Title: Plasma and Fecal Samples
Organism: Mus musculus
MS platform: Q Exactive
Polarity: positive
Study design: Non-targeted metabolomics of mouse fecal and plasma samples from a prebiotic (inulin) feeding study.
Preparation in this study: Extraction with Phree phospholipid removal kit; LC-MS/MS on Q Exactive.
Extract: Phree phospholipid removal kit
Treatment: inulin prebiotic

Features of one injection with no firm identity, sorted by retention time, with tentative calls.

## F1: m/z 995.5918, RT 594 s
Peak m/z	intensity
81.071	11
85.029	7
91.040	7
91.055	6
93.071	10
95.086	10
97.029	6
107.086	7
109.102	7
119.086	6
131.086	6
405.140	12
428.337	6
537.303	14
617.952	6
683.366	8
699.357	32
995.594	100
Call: Fragments with one fitting formula: 131.086 C10H11+, 119.086 C9H11+, 109.102 C8H13+, 107.086 C8H11+, 97.029 C5H5O2+, 95.086 C7H11+, 93.071 C7H9+, 91.055 C7H7+, 91.040 C3H7O3+, 85.029 C4H5O2+, 81.071 C6H9+. Commonly read as 91.055 (benzyl or tropylium), though other structures fit. No confident formula. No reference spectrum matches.

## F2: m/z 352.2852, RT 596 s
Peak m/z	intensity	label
81.071	12	C6H9+
90.056	100	C3H8NO2+
93.071	3
95.086	11	C7H11+
107.086	3
109.102	6	C8H13+
121.102	4
123.117	4
133.101	3
161.133	3
245.227	4	C18H29+
263.237	5	C18H31O+ (C3H7NO2 lost)
306.279	3
352.285	4	precursor
Call: A weak lead: FA 18:2 amide of alanine, C21H37NO3, [M+H]+.

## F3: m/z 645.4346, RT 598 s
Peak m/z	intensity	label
81.071	10	C6H9+
93.070	8	C7H9+
95.086	10	C7H11+
121.101	6	C9H13+
125.096	6	C8H13O+
133.101	6	C10H13+
187.112	10	C13H15O+
195.100	7	C9H16NaO3+
247.131	15	C13H20NaO3+
277.216	11	C18H29O2+
315.196	7	C20H27O3+
331.189	7	C18H28NaO4+
333.204	12	C18H30NaO4+
351.216	7
367.209	7	C18H32NaO6+
373.237	7
627.436	6
645.436	100	precursor
Call: Ion formula probably C36H62NaO8+. Another ion of the same compound would help confirm this.

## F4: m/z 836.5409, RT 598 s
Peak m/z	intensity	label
81.071	5	C6H9+
86.097	71	C5H12N+
87.100	4
93.071	5	C7H9+
95.086	6	C7H11+
104.107	4
125.000	9
146.982	36	C2H5NaO4P+
184.074	100
185.077	19
186.078	9
653.475	90
777.468	30	C41H71NaO10P+ (C3H9N lost)
836.544	18	precursor
Call: Ion formula probably C44H80NNaO10P+. Likely class: Glycerophospholipids.

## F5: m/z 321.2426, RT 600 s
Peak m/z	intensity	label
81.071	4	C6H9+
93.071	3	C7H9+
95.086	6	C7H11+
107.086	3	C8H11+
109.065	4	C7H9O+
109.102	3	C8H13+
111.081	2	C7H11O+
119.086	3	C9H11+
121.102	4	C9H13+
123.081	23	C8H11O+
133.101	2	C10H13+
135.117	2	C10H15+
137.096	2	C9H13O+
161.133	2	C12H17+
179.143	43	C12H19O+
265.180	18	C16H25O3+ (C4H8 lost)
303.232	6	C20H31O2+ (H2O lost)
321.243	100	precursor
Call: A weak lead: FA 20:4;O, C20H32O3, [M+H]+.

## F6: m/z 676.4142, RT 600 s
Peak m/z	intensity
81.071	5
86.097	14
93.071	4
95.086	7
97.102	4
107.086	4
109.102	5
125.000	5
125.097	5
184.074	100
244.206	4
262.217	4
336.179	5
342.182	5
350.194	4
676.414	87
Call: Fragments with one fitting formula: 109.102 C8H13+, 95.086 C7H11+, 86.097 C5H12N+, 81.071 C6H9+. No confident formula. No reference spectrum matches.

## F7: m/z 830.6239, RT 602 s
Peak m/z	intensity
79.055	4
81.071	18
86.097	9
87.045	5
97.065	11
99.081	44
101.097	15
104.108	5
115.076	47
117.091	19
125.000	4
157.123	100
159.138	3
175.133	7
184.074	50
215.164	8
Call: Fragments with one fitting formula: 117.091 C6H13O2+, 115.076 C6H11O2+, 101.097 C6H13O+, 99.081 C6H11O+, 97.065 C6H9O+, 86.097 C5H12N+, 81.071 C6H9+. No confident formula. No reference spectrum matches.

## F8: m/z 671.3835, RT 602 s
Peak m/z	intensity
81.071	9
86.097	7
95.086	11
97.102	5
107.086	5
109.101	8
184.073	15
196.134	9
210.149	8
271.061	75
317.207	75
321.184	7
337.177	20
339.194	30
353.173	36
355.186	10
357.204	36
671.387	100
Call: Fragments with one fitting formula: 109.101 C8H13+, 107.086 C8H11+, 97.102 C7H13+, 95.086 C7H11+, 86.097 C5H12N+, 81.071 C6H9+. No confident formula. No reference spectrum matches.

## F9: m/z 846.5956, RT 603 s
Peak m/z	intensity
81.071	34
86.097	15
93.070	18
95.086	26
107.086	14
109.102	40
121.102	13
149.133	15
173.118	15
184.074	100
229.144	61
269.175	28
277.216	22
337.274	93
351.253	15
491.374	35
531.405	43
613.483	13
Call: Fragments with one fitting formula: 149.133 C11H17+, 121.102 C9H13+, 109.102 C8H13+, 107.086 C8H11+, 95.086 C7H11+, 93.070 C7H9+, 86.097 C5H12N+, 81.071 C6H9+. No confident formula. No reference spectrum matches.

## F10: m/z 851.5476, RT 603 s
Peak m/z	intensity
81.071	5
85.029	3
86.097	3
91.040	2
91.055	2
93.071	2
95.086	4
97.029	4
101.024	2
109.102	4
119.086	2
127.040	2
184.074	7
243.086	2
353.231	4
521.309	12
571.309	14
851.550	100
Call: Fragments with one fitting formula: 127.040 C6H7O3+, 119.086 C9H11+, 109.102 C8H13+, 101.024 C4H5O3+, 97.029 C5H5O2+, 95.086 C7H11+, 91.040 C3H7O3+, 86.097 C5H12N+, 85.029 C4H5O2+, 81.071 C6H9+. No confident formula. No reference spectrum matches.

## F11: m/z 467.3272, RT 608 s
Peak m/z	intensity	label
130.065	6	C9H8N+
132.081	4	C9H10N+
144.081	3
146.060	21	C9H8NO+
159.092	33	C10H11N2+
188.071	100	C11H10NO2+
205.097	26	C11H13N2O2+
421.321	5	C28H41N2O+ (CH2O2 lost)
Call: A weak lead: FA 18:2 amide of tryptophan, C29H42N2O3, [M+H]+.

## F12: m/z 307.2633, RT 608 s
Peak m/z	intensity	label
79.055	10	C6H7+
81.071	89	C6H9+
93.070	15	C7H9+
95.086	100	C7H11+
107.086	15	C8H11+
109.102	53	C8H13+
121.101	18	C9H13+
123.117	27	C9H15+
131.086	12	C10H11+
133.101	9	C10H13+
135.117	15	C10H15+
137.133	14	C10H17+
149.133	11	C11H17+
159.117	11	C12H15+
173.133	13
243.211	17	C18H27+ (C2H8O2 lost)
261.221	16	C18H29O+ (C2H6O lost)
307.262	16	precursor
Call: C20H35O2+; most likely C20H34O2 as [M+H]+. No structure assigned. Likely class: Fatty Acyls.

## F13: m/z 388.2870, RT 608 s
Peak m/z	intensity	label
80.050	6	C5H6N+
81.071	4	C6H9+
108.045	55	C6H6NO+
110.061	14	C6H8NO+
126.055	100	C6H8NO2+
370.275	5	C24H36NO2+ (H2O lost)
388.289	41	precursor
Call: Ion formula probably C24H38NO3+.

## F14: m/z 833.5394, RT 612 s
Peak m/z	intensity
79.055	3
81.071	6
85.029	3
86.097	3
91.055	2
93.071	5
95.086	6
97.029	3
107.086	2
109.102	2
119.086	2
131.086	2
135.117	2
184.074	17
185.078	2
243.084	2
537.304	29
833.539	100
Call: Fragments with one fitting formula: 135.117 C10H15+, 131.086 C10H11+, 119.086 C9H11+, 109.102 C8H13+, 107.086 C8H11+, 97.029 C5H5O2+, 95.086 C7H11+, 93.071 C7H9+, 91.055 C7H7+, 86.097 C5H12N+, 85.029 C4H5O2+, 81.071 C6H9+, 79.055 C6H7+. No confident formula. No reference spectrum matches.

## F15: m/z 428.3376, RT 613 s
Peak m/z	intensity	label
81.071	25	C6H9+
86.097	20	C5H12N+
93.071	20	C7H9+
95.086	23	C7H11+
107.086	16	C8H11+
109.102	14	C8H13+
115.076	100	C6H11O2+
120.081	33	C8H10N+
121.102	14	C9H13+
125.096	11	C8H13O+
135.117	14	C10H15+
149.133	11	C11H17+
166.086	16	C9H12NO2+
177.128	11	C12H17O+
261.221	11
277.216	28
295.227	11	C18H31O3+
319.263	24	C21H35O2+
Call: Ion formula probably C24H46NO5+.
